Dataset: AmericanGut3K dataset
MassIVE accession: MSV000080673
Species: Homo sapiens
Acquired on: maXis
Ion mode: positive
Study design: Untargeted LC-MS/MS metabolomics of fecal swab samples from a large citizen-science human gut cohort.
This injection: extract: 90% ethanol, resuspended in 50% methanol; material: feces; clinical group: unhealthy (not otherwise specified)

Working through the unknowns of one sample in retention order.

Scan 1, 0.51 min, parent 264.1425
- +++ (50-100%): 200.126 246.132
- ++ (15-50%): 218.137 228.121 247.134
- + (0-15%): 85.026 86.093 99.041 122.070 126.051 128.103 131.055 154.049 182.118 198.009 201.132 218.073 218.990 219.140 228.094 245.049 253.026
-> The ion is C11H22NO6+. A better scan would help confirm this.

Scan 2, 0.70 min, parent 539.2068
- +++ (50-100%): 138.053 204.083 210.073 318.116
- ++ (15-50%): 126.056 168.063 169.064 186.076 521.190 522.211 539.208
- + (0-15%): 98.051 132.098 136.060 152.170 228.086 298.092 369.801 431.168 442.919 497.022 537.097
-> Tentatively (NAG)(DAM)-None, CC(=O)NC1C(OC2C(COC(C)=O)OC(O)C(NC(C)=O)C2OC(C)C(=O)O)OC(CO)C(O)C1O or a related isomer (C21H34N2O14, [M+H]+). Class: Organooxygen compounds.
Assigned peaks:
539.208: C21H35N2O14+ (precursor)
431.168: C18H27N2O10+
298.092: C13H16NO7+
228.086: C10H14NO5+
186.076: C8H12NO4+
169.064: C12H9O+
136.060: C4H10NO4+
Structure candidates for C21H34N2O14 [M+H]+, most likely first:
(NAG)(DAM)-None, CC(=O)NC1C(OC2C(COC(C)=O)OC(O)C(NC(C)=O)C2OC(C)C(=O)O)OC(CO)C(O)C1O, p=35%
(DAG)(NAM)-None, CC(=O)NC1C(OC2C(CO)OC(O)C(NC(C)=O)C2OC(C)C(=O)O)OC(COC(C)=O)C(O)C1O, p=8%
none of these, p=57%

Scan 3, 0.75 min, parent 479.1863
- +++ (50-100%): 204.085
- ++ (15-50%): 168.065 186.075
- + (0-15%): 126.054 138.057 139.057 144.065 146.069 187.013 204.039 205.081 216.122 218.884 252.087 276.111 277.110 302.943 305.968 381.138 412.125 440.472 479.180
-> The ion is C19H31N2O12+.

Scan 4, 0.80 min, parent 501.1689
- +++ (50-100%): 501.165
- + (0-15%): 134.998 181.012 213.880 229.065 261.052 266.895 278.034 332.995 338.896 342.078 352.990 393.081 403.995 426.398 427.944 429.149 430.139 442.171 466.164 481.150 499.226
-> The ion is C19H30N2NaO12+. This ion alone may not settle the call.

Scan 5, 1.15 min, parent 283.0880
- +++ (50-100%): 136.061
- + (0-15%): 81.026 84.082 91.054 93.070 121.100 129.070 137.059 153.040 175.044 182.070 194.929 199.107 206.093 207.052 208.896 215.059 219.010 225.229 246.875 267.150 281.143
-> Small ions: 129.070 C10H9+, 93.070 C7H9+, 91.054 C7H7+. No confident formula. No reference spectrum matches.

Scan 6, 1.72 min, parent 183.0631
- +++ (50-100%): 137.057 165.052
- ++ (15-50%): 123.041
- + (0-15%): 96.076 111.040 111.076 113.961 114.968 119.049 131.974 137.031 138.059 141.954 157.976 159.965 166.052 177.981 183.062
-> Ion formula probably C7H12NaO4+. This ion alone may not settle the call.
Assigned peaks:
183.062: C7H12NaO4+ (precursor)
165.052: C7H10NaO3+ (loss of H2O)
137.057: C6H10NaO2+ (loss of CH2O2)
123.041: C5H8NaO2+ (loss of C2H4O2)

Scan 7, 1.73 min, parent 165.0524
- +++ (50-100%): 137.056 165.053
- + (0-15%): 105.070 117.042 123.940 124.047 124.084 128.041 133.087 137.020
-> Ion C7H10NaO3+, likely [M+Na]+ of C7H10O3; structure open.
Assigned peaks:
165.053: C7H10NaO3+ (precursor)
137.056: C6H10NaO2+ (loss of CO)
137.020: C5H6NaO3+ (loss of C2H4)
Structure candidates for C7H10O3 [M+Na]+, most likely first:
5-Ethyl-3-hydroxy-4-methyl-2(5H)-furanone, (+)-, CCC1OC(=O)C(O)=C1C, p=20%
none of these, p=80%

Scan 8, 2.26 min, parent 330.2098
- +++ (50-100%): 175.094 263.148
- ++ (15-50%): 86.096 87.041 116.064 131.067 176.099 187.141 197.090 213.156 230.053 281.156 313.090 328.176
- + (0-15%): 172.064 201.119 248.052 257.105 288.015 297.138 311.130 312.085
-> Small ions: 86.096 C5H12N+. No confident formula. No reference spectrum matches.

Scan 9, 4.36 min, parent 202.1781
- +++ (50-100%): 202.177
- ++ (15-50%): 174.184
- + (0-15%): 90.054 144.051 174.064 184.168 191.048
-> Precursor loses H2O to 184.168, CO to 174.184. Small ions: 174.184 C10H24NO+, 90.054 C3H8NO2+. No confident formula. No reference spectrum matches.

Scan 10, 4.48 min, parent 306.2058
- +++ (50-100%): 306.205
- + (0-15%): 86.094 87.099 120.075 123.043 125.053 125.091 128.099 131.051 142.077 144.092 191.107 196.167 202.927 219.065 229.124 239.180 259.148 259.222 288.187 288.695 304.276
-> Ion formula probably C18H28NO3+.

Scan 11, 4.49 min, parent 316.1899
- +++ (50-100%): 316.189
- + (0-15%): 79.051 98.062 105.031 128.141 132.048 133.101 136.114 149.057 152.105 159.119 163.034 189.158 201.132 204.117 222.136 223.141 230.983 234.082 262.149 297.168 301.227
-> Ion formula probably C19H26NO3+. A better scan would help confirm this.

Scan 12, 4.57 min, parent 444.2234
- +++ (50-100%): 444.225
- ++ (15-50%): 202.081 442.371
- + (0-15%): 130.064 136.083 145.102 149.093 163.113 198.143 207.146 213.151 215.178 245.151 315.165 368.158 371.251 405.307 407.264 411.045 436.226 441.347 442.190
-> Small ions: 145.102 C11H13+, 130.064 C9H8N+. No confident formula. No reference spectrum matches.

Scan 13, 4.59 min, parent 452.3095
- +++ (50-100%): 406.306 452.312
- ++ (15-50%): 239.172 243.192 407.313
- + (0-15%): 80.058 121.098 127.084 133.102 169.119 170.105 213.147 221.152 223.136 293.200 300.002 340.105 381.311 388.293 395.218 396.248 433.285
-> Precursor loses C4H8 to 396.248, CH2O2 + H2O to 388.293. No confident formula. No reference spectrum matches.

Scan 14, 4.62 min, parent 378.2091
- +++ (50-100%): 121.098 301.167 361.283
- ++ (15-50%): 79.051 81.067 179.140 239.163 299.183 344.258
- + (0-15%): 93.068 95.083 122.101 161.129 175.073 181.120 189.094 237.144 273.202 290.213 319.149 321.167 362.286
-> No confident formula. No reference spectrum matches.

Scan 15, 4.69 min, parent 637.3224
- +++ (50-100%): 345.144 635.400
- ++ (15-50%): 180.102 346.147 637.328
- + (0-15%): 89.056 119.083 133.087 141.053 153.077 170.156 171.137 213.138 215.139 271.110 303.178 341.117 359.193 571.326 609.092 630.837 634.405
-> No confident formula. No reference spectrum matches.

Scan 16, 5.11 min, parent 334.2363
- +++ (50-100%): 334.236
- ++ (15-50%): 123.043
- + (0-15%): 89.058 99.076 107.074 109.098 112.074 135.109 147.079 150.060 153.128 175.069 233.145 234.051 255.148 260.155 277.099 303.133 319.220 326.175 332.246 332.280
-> Ion formula probably C20H32NO3+. A better scan would help confirm this.

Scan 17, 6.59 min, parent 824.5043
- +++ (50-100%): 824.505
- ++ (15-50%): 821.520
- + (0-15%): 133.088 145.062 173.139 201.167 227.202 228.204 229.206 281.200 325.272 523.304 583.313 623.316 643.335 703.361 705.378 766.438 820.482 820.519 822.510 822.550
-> Small ions: 173.139 C7H17N4O+. No confident formula. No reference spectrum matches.

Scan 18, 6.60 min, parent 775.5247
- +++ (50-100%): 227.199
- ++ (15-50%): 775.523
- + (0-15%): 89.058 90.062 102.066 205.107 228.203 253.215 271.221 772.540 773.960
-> Tentatively CCCCCCCCCCCC(=O)OCCOCCOCCOCCOCCOCCOCCOCCOCCOCCOCCOCc1ccccc1 or a related isomer (C41H74O13, [M+H]+).
Assigned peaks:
775.523: C41H75O13+ (precursor)
227.199: C14H27O2+
205.107: C9H17O5+

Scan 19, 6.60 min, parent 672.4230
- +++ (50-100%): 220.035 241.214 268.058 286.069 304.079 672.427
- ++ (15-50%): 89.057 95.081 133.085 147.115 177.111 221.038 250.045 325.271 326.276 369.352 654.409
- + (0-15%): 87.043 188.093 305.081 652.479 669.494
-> Precursor loses H2O to 654.409. No confident formula. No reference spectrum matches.

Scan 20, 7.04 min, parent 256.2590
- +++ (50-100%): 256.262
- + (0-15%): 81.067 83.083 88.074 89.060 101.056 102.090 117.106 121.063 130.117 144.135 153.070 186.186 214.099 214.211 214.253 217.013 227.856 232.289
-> Precursor loses C3H6 to 214.211. No confident formula. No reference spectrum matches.

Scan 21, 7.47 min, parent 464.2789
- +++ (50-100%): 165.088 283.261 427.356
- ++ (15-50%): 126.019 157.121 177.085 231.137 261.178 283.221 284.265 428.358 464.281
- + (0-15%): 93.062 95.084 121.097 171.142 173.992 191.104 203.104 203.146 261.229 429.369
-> Small ions: 126.019 C5H4NO3+, 121.097 C4H13N2O2+. No confident formula. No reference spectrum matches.

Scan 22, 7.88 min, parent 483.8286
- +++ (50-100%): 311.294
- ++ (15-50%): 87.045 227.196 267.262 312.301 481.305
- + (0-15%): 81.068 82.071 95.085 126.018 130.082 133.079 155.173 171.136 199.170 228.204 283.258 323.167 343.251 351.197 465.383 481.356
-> Small ions: 126.018 C5H4NO3+, 95.085 C7H11+, 87.045 C4H7O2+. No confident formula. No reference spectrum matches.

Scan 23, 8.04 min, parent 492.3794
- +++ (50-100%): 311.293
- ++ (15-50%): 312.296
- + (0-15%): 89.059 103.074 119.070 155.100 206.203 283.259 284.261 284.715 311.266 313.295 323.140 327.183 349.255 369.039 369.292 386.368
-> Small ions: 119.070 C5H11O3+, 89.059 C4H9O2+. No confident formula. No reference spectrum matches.

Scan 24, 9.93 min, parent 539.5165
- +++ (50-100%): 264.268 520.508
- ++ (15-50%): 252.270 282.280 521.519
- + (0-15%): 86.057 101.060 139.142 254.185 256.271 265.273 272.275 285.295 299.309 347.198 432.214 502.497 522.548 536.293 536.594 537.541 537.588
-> A weak lead: Cer 33:2;O2, C33H63NO3, [M+NH4]+.
Assigned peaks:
282.280: C18H36NO+
264.268: C18H34N+
252.270: C17H34N+
